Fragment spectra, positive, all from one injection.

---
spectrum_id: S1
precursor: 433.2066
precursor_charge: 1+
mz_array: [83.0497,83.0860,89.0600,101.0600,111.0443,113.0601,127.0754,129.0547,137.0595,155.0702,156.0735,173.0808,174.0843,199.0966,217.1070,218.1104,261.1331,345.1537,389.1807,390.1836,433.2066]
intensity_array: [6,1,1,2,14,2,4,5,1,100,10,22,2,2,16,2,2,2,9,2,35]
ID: [M+H]+ of C20H32O10; best candidate, uncertain: 1,4,7,14,17,20-hexaoxacyclohexacosane-8,13,21,26-tetrone, O=C1CCCCC(=O)OCCOCCOC(=O)CCCCC(=O)OCCOCCO1. (p = 0.67). It comes off at 7.9 min.
Peak assignments: 83.0497 C5H7O+; 111.0443 C6H7O2+; 129.0547 C6H9O3+; 155.0702 C8H11O3+; 173.0808 C8H13O4+; 217.1070 C10H17O5+; 389.1807 C18H29O9+ (C2H4O lost); 433.2066 precursor
Ranked candidates for C20H32O10 [M+H]+: 1,4,7,14,17,20-hexaoxacyclohexacosane-8,13,21,26-tetrone, O=C1CCCCC(=O)OCCOCCOC(=O)CCCCC(=O)OCCOCCO1 0.67; none of these 0.33

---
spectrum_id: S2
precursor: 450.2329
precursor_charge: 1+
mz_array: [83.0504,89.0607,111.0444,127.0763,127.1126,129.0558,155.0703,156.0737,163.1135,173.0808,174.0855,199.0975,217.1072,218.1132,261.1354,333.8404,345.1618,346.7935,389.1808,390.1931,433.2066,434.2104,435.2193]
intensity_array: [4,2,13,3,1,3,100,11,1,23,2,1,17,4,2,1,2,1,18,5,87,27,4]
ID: Likely 1,4,7,14,17,20-hexaoxacyclohexacosane-8,13,21,26-tetrone, O=C1CCCCC(=O)OCCOCCOC(=O)CCCCC(=O)OCCOCCO1 (C20H32O10, [M+NH4]+). (p = 0.74). It comes off at 7.9 min.
Peak assignments: 83.0504 C5H7O+; 111.0444 C6H7O2+; 155.0703 C8H11O3+; 173.0808 C8H13O4+; 217.1072 C10H17O5+; 389.1808 C18H29O9+ (C2H7NO lost); 433.2066 C20H33O10+ (NH3 lost)
Ranked candidates for C20H32O10 [M+NH4]+: 1,4,7,14,17,20-hexaoxacyclohexacosane-8,13,21,26-tetrone, O=C1CCCCC(=O)OCCOCCOC(=O)CCCCC(=O)OCCOCCO1 0.74; none of these 0.26

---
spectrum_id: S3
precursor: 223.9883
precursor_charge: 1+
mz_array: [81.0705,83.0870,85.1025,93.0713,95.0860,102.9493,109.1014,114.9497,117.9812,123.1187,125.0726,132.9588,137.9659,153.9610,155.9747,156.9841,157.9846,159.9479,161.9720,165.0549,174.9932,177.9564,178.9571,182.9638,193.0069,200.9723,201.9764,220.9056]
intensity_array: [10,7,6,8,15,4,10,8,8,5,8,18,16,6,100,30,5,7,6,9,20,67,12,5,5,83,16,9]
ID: Reads as inorganic or metal-containing ion. (p = 0.80). It comes off at 7.9 min.

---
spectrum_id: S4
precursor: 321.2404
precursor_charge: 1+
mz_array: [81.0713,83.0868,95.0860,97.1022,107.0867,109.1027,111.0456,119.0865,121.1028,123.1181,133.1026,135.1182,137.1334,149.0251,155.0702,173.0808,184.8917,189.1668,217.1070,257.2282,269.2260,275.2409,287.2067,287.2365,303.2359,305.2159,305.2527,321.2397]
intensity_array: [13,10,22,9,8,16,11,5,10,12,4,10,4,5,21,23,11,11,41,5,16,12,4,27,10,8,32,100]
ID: Ion formula probably C18H34NaO3+. A better scan would help confirm this. It comes off at 7.8 min.

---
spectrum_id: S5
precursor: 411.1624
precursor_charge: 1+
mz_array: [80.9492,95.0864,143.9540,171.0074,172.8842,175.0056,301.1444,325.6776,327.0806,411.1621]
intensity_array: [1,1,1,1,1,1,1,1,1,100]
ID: Ion formula probably C18H28NaO9+. Another ion of the same compound would help confirm this. It comes off at 7.9 min.

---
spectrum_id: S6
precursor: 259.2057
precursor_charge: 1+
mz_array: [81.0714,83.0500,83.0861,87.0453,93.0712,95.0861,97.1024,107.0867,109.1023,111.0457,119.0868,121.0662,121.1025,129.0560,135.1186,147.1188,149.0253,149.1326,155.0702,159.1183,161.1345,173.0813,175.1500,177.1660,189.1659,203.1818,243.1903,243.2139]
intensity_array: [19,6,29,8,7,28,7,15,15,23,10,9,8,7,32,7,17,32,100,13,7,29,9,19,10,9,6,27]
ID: Low-mass fragments fit 159.1183 C12H15+, 149.1326 C11H17+, 121.1025 C9H13+, 121.0662 C8H9O+, 119.0868 C9H11+, 109.1023 C8H13+, 107.0867 C8H11+, 97.1024 C7H13+, 95.0861 C7H11+, 93.0712 C7H9+, 83.0861 C6H11+, 83.0500 C5H7O+. It comes off at 7.8 min.

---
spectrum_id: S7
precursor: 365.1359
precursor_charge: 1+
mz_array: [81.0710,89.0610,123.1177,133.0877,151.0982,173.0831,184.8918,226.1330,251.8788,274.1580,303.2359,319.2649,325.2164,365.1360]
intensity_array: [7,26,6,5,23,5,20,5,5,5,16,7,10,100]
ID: Low-mass fragments fit 123.1177 C9H15+, 89.0610 C4H9O2+, 81.0710 C6H9+. Possible markers: 89.0610 (polyethylene glycol unit). It comes off at 7.9 min.

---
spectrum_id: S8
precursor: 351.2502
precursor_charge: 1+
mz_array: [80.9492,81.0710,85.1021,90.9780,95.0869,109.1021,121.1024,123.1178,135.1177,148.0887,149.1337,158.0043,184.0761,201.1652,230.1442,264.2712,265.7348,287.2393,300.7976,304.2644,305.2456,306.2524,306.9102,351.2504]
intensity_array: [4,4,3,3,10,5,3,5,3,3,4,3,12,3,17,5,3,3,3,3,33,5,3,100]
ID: Losses from the precursor: CH2O2 to 305.2456. Low-mass fragments fit 149.1337 C11H17+, 135.1177 C10H15+, 123.1178 C9H15+, 121.1024 C9H13+, 109.1021 C8H13+, 95.0869 C7H11+, 85.1021 C6H13+, 81.0710 C6H9+. It comes off at 7.9 min.

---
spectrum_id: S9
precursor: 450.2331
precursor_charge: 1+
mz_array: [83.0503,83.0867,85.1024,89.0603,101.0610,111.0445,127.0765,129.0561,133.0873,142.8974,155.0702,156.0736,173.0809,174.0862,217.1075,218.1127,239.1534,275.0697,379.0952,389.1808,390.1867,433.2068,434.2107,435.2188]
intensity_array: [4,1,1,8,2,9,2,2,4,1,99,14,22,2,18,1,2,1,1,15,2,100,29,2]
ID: Likely 1,4,7,14,17,20-hexaoxacyclohexacosane-8,13,21,26-tetrone, O=C1CCCCC(=O)OCCOCCOC(=O)CCCCC(=O)OCCOCCO1 (C20H32O10, [M+NH4]+). (p = 0.74). It comes off at 7.8 min.
Peak assignments: 83.0503 C5H7O+; 89.0603 C4H9O2+; 111.0445 C6H7O2+; 133.0873 C6H13O3+; 155.0702 C8H11O3+; 173.0809 C8H13O4+; 217.1075 C10H17O5+; 389.1808 C18H29O9+ (C2H7NO lost); 433.2068 C20H33O10+ (NH3 lost)
Ranked candidates for C20H32O10 [M+NH4]+: 1,4,7,14,17,20-hexaoxacyclohexacosane-8,13,21,26-tetrone, O=C1CCCCC(=O)OCCOCCOC(=O)CCCCC(=O)OCCOCCO1 0.74; none of these 0.26

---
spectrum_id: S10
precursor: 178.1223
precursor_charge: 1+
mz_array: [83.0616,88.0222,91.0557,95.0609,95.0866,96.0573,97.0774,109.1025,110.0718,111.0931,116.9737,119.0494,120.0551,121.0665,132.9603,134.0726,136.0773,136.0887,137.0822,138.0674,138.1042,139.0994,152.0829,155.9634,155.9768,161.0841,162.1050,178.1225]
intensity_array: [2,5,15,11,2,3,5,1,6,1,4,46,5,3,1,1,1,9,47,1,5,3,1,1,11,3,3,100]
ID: Ion formula C11H16NO+; adduct and structure open. It comes off at 7.9 min.

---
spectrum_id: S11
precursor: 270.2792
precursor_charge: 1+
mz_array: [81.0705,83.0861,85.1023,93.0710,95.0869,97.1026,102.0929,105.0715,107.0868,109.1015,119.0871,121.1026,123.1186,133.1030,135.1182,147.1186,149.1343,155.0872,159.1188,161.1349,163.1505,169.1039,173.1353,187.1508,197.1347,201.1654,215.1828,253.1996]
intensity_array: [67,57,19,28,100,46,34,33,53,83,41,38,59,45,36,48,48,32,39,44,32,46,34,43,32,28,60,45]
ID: Low-mass fragments fit 97.1026 C7H13+, 85.1023 C6H13+, 83.0861 C6H11+. Tentative formulas, best first: C17H36NO+ 0.39. It comes off at 7.9 min.

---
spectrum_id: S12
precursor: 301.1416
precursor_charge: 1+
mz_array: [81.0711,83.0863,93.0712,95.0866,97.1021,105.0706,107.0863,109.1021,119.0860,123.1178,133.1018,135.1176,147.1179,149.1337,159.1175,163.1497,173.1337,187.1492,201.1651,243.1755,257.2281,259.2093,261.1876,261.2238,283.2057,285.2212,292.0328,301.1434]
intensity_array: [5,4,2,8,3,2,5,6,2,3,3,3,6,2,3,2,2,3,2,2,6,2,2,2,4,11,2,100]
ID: C16H22NaO4+; most likely C16H22O4 as [M+Na]+. No structure assigned. (p = 0.75). It comes off at 7.8 min.
Peak assignments: 81.0711 C6H9+; 83.0863 C6H11+; 93.0712 C7H9+; 95.0866 C7H11+; 97.1021 C7H13+; 105.0706 C8H9+; 107.0863 C8H11+; 109.1021 C8H13+; 119.0860 C9H11+; 123.1178 C9H15+; 133.1018 C10H13+; 135.1176 C10H15+; 147.1179 C11H15+; 149.1337 C11H17+; 159.1175 C12H15+; 163.1497 C12H19+; 173.1337 C13H17+; 187.1492 C14H19+; 301.1434 precursor

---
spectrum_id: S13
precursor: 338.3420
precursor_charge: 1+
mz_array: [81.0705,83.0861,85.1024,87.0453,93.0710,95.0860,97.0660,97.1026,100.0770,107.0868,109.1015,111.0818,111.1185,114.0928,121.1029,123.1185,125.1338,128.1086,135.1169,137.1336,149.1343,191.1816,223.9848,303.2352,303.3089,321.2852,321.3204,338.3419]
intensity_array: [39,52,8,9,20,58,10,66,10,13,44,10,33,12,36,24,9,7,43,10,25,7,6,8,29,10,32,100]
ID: C22H44NO+; most likely C22H43NO as [M+H]+. No structure assigned. (p = 0.95). It comes off at 7.8 min.
Peak assignments: 81.0705 C6H9+; 83.0861 C6H11+; 85.1024 C6H13+; 93.0710 C7H9+; 95.0860 C7H11+; 97.0660 C6H9O+; 97.1026 C7H13+; 100.0770 C5H10NO+; 107.0868 C8H11+; 109.1015 C8H13+; 111.0818 C7H11O+; 114.0928 C6H12NO+; 125.1338 C9H17+; 128.1086 C7H14NO+; 135.1169 C10H15+; 137.1336 C10H17+; 338.3419 precursor

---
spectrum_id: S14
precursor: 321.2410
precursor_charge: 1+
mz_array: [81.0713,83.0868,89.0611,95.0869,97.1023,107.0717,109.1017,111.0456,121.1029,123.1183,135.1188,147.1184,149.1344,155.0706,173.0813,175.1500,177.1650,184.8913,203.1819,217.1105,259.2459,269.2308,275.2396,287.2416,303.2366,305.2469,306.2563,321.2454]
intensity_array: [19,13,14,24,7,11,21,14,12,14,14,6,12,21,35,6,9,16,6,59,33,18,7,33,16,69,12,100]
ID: Low-mass fragments fit 123.1183 C9H15+, 111.0456 C6H7O2+, 109.1017 C8H13+, 107.0717 C4H11O3+, 97.1023 C7H13+, 95.0869 C7H11+, 89.0611 C4H9O2+, 83.0868 C6H11+, 81.0713 C6H9+. Possible markers: 89.0611 (polyethylene glycol unit). It comes off at 7.9 min.

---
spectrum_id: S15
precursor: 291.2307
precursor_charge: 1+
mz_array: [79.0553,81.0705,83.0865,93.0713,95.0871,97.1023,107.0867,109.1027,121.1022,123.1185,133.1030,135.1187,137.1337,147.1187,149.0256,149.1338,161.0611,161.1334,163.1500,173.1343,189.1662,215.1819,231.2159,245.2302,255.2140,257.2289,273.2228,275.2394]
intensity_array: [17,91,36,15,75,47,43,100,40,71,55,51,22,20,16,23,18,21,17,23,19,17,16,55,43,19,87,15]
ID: Losses from the precursor: H2O to 273.2228. Tentative formulas, best first: C19H31O2+ 0.91. If C19H31O2+: assigned ions: 273.2228 C19H29O+, 173.1343 C13H17+, 161.1334 C12H17+, 149.1338 C11H17+, 137.1337 C10H17+, 121.1022 C9H13+, 109.1027 C8H13+, 107.0867 C8H11+, 97.1023 C7H13+, 93.0713 C7H9+, 83.0865 C6H11+, 81.0705 C6H9+, 79.0553 C6H7+. It comes off at 7.8 min.

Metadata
Sample origin: Homo sapiens
Acquired on: Q Exactive
Study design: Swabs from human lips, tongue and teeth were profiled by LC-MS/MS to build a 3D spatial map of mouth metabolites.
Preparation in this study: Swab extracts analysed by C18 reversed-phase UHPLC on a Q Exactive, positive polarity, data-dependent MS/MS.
Method: C18 RP-UHPLC, Q Exactive, positive mode
Material: mouth swab
Project: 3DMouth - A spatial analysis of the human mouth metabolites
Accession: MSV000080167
